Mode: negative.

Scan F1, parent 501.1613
457.171 / 100
59.014 / 50 [C2H3O2-]
73.029 / 35 [C3H5O2-]
415.161 / 27
71.014 / 20 [C3H3O2-]
101.024 / 20 [C4H5O3-]
191.108 / 16 [C12H15O2-]
122.037 / 11 [C7H6O2-•]
137.061 / 11 [C8H9O2-]
96.960 / 8
89.024 / 6 [C3H5O3-]
458.175 / 5
83.014 / 5 [C4H3O2-]
113.024 / 5 [C5H5O3-]
Interpretation: C22H29O13-; most likely C22H30O13 as [M-H]-. No structure assigned. Estimated probability 0.98. Energy setting: 27.5.

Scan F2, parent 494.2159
152.996 / 100 [C3H6O5P-]
280.236 / 62
78.959 / 58 [O3P-]
431.220 / 30
279.233 / 25
476.249 / 23
96.970 / 6 [H2O4P-]
61.988 / 5
171.006 / 5 [C3H8O6P-]
213.017 / 4 [C5H10O7P-]
Interpretation: C21H37NO10P-; most likely C21H38NO10P as [M-H]-. No structure assigned. Likely class: Glycerophospholipids. Estimated probability 0.79. Energy setting: 27.5.

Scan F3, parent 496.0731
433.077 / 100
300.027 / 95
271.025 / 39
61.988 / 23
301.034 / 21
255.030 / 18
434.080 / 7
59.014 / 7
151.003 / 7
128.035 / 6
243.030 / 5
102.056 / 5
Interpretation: Fragments with one fitting formula: 102.056 C4H8NO2-, 59.014 C2H3O2-. Energy setting: 27.5.

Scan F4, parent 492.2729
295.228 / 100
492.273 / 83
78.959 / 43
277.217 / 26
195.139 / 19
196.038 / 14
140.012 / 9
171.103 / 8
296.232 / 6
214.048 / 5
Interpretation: Composition C23H43NO8P-; not identified further. Energy setting: 27.5.

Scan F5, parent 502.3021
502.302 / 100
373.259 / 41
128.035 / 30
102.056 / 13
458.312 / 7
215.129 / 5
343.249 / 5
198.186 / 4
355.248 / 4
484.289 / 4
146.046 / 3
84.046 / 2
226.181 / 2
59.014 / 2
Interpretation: Composition C25H44NO9-; not identified further. Energy setting: 27.5.

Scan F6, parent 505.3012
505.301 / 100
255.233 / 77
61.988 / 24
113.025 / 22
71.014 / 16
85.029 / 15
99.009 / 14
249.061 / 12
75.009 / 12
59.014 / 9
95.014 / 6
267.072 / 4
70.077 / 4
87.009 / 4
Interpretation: Composition C25H45O10-; not identified further. Energy setting: 27.5.

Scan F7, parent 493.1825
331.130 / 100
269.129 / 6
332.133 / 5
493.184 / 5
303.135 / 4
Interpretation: Tentative composition C23H29N2O10-. Energy setting: 27.5.

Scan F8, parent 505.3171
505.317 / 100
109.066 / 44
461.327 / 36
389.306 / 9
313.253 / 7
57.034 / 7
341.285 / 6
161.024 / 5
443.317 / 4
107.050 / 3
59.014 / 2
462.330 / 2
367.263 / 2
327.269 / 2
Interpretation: C29H45O7-; most likely C29H46O7 as [M-H]-. No structure assigned. Energy setting: 27.5.

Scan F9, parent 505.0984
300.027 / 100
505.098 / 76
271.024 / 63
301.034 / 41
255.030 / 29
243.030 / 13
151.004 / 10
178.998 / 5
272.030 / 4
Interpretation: [M-H]- of C23H22O13; a weak lead is Quercetin-3-O-glucosyl-6''-acetate, CC(=O)OCC1OC(Oc2c(-c3ccc(O)c(O)c3)oc3cc(O)cc(O)c3c2=O)C(O)C(O)C1O or something close to it. Energy setting: 27.5.

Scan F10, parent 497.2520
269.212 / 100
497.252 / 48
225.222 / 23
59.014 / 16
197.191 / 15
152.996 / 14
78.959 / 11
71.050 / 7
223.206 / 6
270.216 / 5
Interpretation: Composition C22H42O10P-; not identified further. Energy setting: 27.5.

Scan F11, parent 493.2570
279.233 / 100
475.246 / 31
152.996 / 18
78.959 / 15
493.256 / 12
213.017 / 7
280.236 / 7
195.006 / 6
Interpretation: C23H42O9P-; most likely C23H43O9P as [M-H]-. No structure assigned. Energy setting: 27.5.

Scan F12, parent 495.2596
315.196 / 100
89.024 / 45 [C3H5O3-]
71.014 / 30 [C3H3O2-]
59.014 / 29 [C2H3O2-]
271.207 / 27
179.056 / 23 [C6H11O6-]
113.025 / 11 [C5H5O3-]
101.024 / 10 [C4H5O3-]
61.988 / 7
119.035 / 6 [C4H7O4-]
316.199 / 6
161.045 / 5 [C6H9O5-]
255.175 / 5 [C18H23O-]
143.035 / 4 [C6H7O4-]
Interpretation: Tentative composition C26H39O9-. Estimated probability 0.87. Energy setting: 27.5.

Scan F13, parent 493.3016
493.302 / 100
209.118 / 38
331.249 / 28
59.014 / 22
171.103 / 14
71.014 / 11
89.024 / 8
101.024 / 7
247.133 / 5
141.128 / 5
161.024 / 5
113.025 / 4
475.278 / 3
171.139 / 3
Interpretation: Losses from the precursor: C6H10O5 to 331.249. Fragments with one fitting formula: 113.025 C5H5O3-, 101.024 C4H5O3-, 89.024 C3H5O3-, 71.014 C3H3O2-, 59.014 C2H3O2-. Possible markers: 89.024 (lactate). Energy setting: 27.5.

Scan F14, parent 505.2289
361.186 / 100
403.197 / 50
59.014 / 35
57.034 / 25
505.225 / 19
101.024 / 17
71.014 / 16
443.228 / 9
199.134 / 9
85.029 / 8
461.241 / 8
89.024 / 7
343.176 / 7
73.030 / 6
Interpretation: C23H37O12-; most likely C23H38O12 as [M-H]-. No structure assigned. Energy setting: 27.5.

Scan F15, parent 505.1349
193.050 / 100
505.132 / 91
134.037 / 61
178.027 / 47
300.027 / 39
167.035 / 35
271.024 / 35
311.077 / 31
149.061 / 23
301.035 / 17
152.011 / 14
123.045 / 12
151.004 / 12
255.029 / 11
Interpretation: Fragments with one fitting formula: 123.045 C7H7O2-. Energy setting: 27.5.

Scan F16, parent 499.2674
499.268 / 100 [C22H44O10P- precursor]
271.228 / 89
59.014 / 75 [C2H3O2-]
152.996 / 44 [C3H6O5P-]
78.959 / 24 [O3P-]
227.033 / 8 [C6H12O7P-]
245.043 / 6
272.232 / 5
Interpretation: Composition C22H44O10P-; not identified further. Likely class: Glycerophospholipids. Estimated probability 0.99. Energy setting: 27.5.

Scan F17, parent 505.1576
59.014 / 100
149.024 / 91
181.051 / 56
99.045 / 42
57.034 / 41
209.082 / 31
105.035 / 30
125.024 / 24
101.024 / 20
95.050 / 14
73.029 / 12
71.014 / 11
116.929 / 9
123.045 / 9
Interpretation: Fragments with one fitting formula: 125.024 C6H5O3-, 123.045 C7H7O2-, 105.035 C7H5O-, 101.024 C4H5O3-, 99.045 C5H7O2-, 95.050 C6H7O-, 73.029 C3H5O2-, 71.014 C3H3O2-, 59.014 C2H3O2-, 57.034 C3H5O-. Energy setting: 27.5.

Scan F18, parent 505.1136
193.050 / 100 [C10H9O4-]
161.024 / 34 [C9H5O3-]
267.066 / 24
311.056 / 17
133.030 / 12 [C8H5O2-]
134.037 / 5
137.024 / 5 [C7H5O3-]
135.045 / 4 [C8H7O2-]
Interpretation: Tentative composition C27H21O10-. Estimated probability 0.51. Energy setting: 27.5.

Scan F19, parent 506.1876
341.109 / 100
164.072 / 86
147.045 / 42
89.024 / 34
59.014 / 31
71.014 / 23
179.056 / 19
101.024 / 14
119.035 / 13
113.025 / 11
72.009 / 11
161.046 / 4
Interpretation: Fragments with one fitting formula: 113.025 C5H5O3-, 101.024 C4H5O3-, 89.024 C3H5O3-, 72.009 C2H2NO2-, 71.014 C3H3O2-, 59.014 C2H3O2-. Possible markers: 89.024 (lactate). Energy setting: 27.5.

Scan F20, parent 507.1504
507.150 / 100 [C24H27O12- precursor]
311.077 / 100
195.066 / 81 [C10H11O4-]
59.014 / 62 [C2H3O2-]
167.035 / 52 [C8H7O4-]
153.019 / 31 [C7H5O4-]
135.045 / 24 [C8H7O2-]
123.045 / 21 [C7H7O2-]
109.029 / 18 [C6H5O2-]
297.061 / 17
71.014 / 16 [C3H3O2-]
152.011 / 14 [C7H4O4-•]
101.024 / 11 [C4H5O3-]
108.022 / 10 [C6H4O2-•]
Interpretation: Composition C24H27O12-; not identified further. Estimated probability 0.99. Energy setting: 27.5.

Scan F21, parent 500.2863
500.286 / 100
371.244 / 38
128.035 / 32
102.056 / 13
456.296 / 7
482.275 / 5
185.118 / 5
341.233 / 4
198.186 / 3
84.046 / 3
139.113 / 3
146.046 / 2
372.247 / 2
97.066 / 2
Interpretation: Composition C25H42NO9-; not identified further. Energy setting: 27.5.

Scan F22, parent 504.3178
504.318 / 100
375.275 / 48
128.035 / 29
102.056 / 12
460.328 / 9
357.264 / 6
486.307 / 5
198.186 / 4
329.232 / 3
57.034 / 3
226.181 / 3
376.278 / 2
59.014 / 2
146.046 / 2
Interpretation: Tentative composition C25H46NO9-. Energy setting: 27.5.

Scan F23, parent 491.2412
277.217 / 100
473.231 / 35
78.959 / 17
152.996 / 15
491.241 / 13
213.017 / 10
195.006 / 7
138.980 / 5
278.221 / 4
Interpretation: C23H40O9P-; most likely C23H41O9P as [M-H]-. No structure assigned. Energy setting: 27.5.

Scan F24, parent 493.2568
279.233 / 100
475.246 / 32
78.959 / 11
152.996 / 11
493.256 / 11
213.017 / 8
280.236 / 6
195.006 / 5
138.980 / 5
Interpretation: C23H42O9P-; most likely C23H43O9P as [M-H]-. No structure assigned. Energy setting: 27.5.

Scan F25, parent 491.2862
491.286 / 100 [C24H43O10- precursor]
329.233 / 26
59.014 / 20 [C2H3O2-]
179.035 / 16 [C9H7O4-]
135.045 / 14 [C8H7O2-]
71.014 / 11 [C3H3O2-]
89.024 / 10 [C3H5O3-]
153.092 / 8 [C9H13O2-]
101.024 / 7 [C4H5O3-]
161.024 / 6 [C9H5O3-]
61.988 / 5
73.030 / 4 [C3H5O2-]
113.024 / 4 [C5H5O3-]
428.158 / 4
Interpretation: Tentative composition C24H43O10-. Estimated probability 0.86. Energy setting: 27.5.

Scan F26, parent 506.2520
309.207 / 100
506.252 / 90 [C23H41NO9P- precursor]
209.118 / 85 [C12H17O3-]
291.197 / 73
193.050 / 42 [C10H9O4-]
78.959 / 37 [O3P-]
194.054 / 26
161.025 / 22 [C9H5O3-]
165.129 / 18 [C11H17O-]
162.028 / 14
214.048 / 14 [C9H10O6-•]
181.123 / 10 [C11H17O2-]
125.097 / 10 [C8H13O-]
247.207 / 10 [C17H27O-]
Interpretation: Composition C23H41NO9P-; not identified further. Likely class: Glycerophospholipids. Estimated probability 0.96. Energy setting: 27.5.

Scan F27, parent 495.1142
495.114 / 100 [C22H23O13- precursor]
152.011 / 61 [C7H4O4-•]
108.022 / 57 [C6H4O2-•]
109.030 / 24 [C6H5O2-]
153.019 / 20 [C7H5O4-]
183.030 / 15 [C8H7O5-]
197.045 / 9 [C9H9O5-]
327.071 / 8
123.009 / 6
182.022 / 5
315.072 / 4
121.029 / 4 [C7H5O2-]
451.121 / 4
153.056 / 4 [C8H9O3-]
Interpretation: [M-H]- of C22H24O13; a weak lead is COc1cc(C(=O)OCC2OC(Oc3ccc(O)c(C(=O)O)c3)C(O)C(O)C2O)cc(OC)c1O or something close to it. Likely class: Tannins. Estimated probability 0.62. Energy setting: 27.5.
Chance of each structure for C22H24O13 [M-H]-: COc1cc(C(=O)OCC2OC(Oc3ccc(O)c(C(=O)O)c3)C(O)C(O)C2O)cc(OC)c1O, p=0.62 | something else, p=0.38

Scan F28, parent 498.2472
152.996 / 100 [C3H6O5P-]
78.959 / 45 [O3P-]
435.251 / 36
61.988 / 6
96.970 / 6 [H2O4P-]
171.006 / 5 [C3H8O6P-]
Interpretation: Tentative composition C21H41NO10P-. Estimated probability 0.65. Energy setting: 27.5.

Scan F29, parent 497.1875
173.082 / 100 [C8H13O4-]
111.082 / 55 [C7H11O-]
497.186 / 41 [C20H33O14- precursor]
335.135 / 36
275.114 / 19
197.082 / 19 [C10H13O4-]
215.092 / 11 [C10H15O5-]
59.014 / 8 [C2H3O2-]
101.024 / 8 [C4H5O3-]
71.014 / 6 [C3H3O2-]
89.024 / 6 [C3H5O3-]
83.050 / 5 [C5H7O-]
245.103 / 5 [C11H17O6-]
153.092 / 4 [C9H13O2-]
Interpretation: Tentative composition C20H33O14-. Estimated probability 0.51. Energy setting: 27.5.

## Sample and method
Study organism: Canna indica
MS platform: Q Exactive
Project: Reference metabolome of Canna indica, several tissues, redundant spectra removed
